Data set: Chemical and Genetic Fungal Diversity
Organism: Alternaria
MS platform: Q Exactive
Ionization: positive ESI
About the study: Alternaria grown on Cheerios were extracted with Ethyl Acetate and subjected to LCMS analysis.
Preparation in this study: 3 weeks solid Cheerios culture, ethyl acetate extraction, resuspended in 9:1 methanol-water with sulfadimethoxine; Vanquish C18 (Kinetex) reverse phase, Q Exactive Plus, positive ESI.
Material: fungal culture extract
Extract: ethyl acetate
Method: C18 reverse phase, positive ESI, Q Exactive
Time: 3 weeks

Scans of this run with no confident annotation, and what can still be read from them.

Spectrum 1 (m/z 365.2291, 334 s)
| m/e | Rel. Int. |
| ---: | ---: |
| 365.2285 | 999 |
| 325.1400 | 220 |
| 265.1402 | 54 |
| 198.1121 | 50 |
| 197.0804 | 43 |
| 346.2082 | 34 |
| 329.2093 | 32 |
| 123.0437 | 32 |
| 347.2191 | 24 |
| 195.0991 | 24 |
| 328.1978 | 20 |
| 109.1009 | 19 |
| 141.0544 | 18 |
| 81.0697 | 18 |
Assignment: Ion formula C19H34NaO5+; adduct and structure open. A better scan would help confirm this.

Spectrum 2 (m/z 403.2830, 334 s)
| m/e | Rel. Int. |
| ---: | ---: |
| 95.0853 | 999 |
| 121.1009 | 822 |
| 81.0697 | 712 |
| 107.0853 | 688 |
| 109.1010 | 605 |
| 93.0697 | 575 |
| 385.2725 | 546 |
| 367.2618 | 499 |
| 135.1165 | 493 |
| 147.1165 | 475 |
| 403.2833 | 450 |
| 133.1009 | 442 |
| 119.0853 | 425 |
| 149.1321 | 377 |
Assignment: [M+H]+ of C25H38O4; best candidate, uncertain: terpestacin, CC1=CCC2(C)C(=O)C(O)=C(C(C)CO)C2CC=C(C)C(O)CCC(C)=CCC1.
Peaks: 81.0697 = C6H9+; 93.0697 = C7H9+; 95.0853 = C7H11+; 107.0853 = C8H11+; 109.1010 = C8H13+; 119.0853 = C9H11+; 121.1009 = C9H13+; 133.1009 = C10H13+; 135.1165 = C10H15+; 147.1165 = C11H15+; 149.1321 = C11H17+; 367.2618 = C25H35O2+ loss of 2 H2O; 385.2725 = C25H37O3+ loss of H2O; 403.2833 = C25H39O4+ precursor
Possible structures for C25H38O4 [M+H]+ (probability): terpestacin, CC1=CCC2(C)C(=O)C(O)=C(C(C)CO)C2CC=C(C)C(O)CCC(C)=CCC1: 0.51; something else: 0.49

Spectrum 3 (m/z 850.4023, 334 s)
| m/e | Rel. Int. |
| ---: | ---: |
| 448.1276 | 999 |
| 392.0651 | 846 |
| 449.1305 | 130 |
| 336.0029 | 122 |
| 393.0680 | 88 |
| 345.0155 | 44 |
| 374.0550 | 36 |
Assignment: Best ion formula, uncertain: C46H60NO14+. Another ion of the same compound would help confirm this.

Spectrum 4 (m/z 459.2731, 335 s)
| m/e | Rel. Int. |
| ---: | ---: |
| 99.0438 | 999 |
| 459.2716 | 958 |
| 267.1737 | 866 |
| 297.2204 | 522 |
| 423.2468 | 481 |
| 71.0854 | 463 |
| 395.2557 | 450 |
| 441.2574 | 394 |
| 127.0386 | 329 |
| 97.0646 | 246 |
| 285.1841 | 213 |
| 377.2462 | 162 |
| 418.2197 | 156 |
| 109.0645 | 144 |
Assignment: Best ion formula, uncertain: C27H39O6+.
Peaks: 71.0854 = C5H11+; 97.0646 = C6H9O+; 99.0438 = C5H7O2+; 109.0645 = C7H9O+; 127.0386 = C6H7O3+; 267.1737 = C19H23O+ loss of C8H16O5; 285.1841 = C19H25O2+ loss of C8H14O4; 297.2204 = C21H29O+ loss of C6H10O5; 377.2462 = C26H33O2+ loss of CH6O4; 459.2716 = C27H39O6+ precursor

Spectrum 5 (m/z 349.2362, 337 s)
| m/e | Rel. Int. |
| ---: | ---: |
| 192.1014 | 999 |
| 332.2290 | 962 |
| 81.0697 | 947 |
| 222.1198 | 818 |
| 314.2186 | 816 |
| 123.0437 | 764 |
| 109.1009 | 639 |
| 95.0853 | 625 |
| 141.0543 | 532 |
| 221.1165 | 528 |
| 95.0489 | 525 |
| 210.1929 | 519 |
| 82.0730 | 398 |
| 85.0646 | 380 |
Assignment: Ion C21H33O4+, likely [M+H]+ of C21H32O4; structure open. Some main peaks are unassigned, so the spectrum may be mixed.

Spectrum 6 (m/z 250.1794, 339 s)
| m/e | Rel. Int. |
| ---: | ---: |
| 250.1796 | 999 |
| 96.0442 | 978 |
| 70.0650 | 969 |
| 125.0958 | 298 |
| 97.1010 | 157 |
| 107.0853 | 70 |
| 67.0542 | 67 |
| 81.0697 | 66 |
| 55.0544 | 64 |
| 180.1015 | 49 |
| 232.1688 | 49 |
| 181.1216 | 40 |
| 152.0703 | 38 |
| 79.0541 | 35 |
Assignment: [M+H]+ of C15H23NO2; best candidate, uncertain: 1-(2,3-dihydro-1H-pyrrol-1-yl)-2-methyldec-8-ene-1,3-dione, CC=CCCCCC(=O)C(C)C(=O)N1C=CCC1. Class: Organooxygen compounds.
Peaks: 55.0544 = C4H7+ loss of C11H17NO2; 67.0542 = C5H7+ loss of C10H17NO2; 70.0650 = C4H8N+ loss of C11H16O2; 81.0697 = C6H9+ loss of C9H15NO2; 96.0442 = C5H6NO+ loss of C10H18O; 97.1010 = C7H13+ loss of C8H11NO2; 107.0853 = C8H11+ loss of C7H13NO2; 125.0958 = C8H13O+ loss of C7H11NO; 180.1015 = C10H14NO2+ loss of C5H10; 181.1216 = C11H17O2+ loss of C4H7N; 232.1688 = C15H22NO+ loss of H2O; 250.1796 = C15H24NO2+ precursor
Possible structures for C15H23NO2 [M+H]+ (probability): 1-(2,3-dihydro-1H-pyrrol-1-yl)-2-methyldec-8-ene-1,3-dione, CC=CCCCCC(=O)C(C)C(=O)N1C=CCC1: 0.51; something else: 0.49

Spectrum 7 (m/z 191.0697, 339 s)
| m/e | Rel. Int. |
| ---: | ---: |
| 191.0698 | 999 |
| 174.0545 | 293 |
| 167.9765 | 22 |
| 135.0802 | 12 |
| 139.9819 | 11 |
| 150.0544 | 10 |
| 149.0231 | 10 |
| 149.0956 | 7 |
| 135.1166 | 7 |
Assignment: Best ion formula, uncertain: C11H11O3+. A better scan would help confirm this.

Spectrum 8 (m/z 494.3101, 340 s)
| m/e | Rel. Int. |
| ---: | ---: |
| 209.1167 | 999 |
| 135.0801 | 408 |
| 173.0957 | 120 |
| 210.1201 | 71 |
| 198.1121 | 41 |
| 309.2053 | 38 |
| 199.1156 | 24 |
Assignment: [M+NH4]+ of C27H40O7, probably CCCCOCCOCC(O)COc1ccc(C(C)(C)c2ccc(OCC(O)CO)cc2)cc1. Class: Benzene and substituted derivatives.
Peaks: 135.0801 = C9H11O+; 173.0957 = C12H13O+; 198.1121 = C10H16NO3+; 209.1167 = C12H17O3+ (*C(C)(C)c1ccc(OCC(O)CO)cc1)
Possible structures for C27H40O7 [M+NH4]+ (probability): CCCCOCCOCC(O)COc1ccc(C(C)(C)c2ccc(OCC(O)CO)cc2)cc1: 0.78; something else: 0.22
